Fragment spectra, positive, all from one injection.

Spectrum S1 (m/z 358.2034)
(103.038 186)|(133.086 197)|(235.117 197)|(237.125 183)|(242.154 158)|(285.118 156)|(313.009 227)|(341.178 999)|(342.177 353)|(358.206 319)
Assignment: Mass differences fit NH3 to 341.178. Small ions: 103.038 C4H7O3+. No confident formula. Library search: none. Eluted at 2.5 min.

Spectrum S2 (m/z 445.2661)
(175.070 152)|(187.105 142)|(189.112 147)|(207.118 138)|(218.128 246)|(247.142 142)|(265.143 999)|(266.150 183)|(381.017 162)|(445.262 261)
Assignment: Ion formula probably C20H37N4O7+. A better scan would help confirm this. Eluted at 2.7 min.
Annotated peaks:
- 175.070 C6H11N2O4+
- 189.112 C9H17O4+
- 207.118 C16H15+
- 218.128 C12H16N3O+
- 265.143 C15H21O4+
- 266.150 C13H20N3O3+
- 445.262 C20H37N4O7+ precursor
Structure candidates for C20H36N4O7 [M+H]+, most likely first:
- COC(=O)C(NC(=O)C(NC(=O)C(NC(=O)C(N)CC(=O)O)C(C)C)C(C)C)C(C)C (in silico) (4%)
- CC(C)CC(NC(=O)C(NC(=O)C(NC(=O)C(N)CC(=O)O)C(C)C)C(C)C)C(=O)O (in silico) (3%)
- CCC(C)C(NC(=O)C(NC(=O)C(NC(=O)C(N)CC(=O)O)C(C)C)C(C)C)C(=O)O (in silico) (3%)
- not listed (90%)

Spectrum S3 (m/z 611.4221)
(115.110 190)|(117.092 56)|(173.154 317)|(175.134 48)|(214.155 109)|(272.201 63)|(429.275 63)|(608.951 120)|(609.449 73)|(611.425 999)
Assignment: Small ions: 173.154 C10H21O2+, 117.092 C6H13O2+. No confident formula. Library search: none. Eluted at 8.4 min.

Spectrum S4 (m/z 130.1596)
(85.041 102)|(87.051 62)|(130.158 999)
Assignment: Ion formula probably C8H20N+. A better scan would help confirm this. Eluted at 9.0 min.

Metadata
Organism or sample type: Homo sapiens
MS platform: maXis
Preparation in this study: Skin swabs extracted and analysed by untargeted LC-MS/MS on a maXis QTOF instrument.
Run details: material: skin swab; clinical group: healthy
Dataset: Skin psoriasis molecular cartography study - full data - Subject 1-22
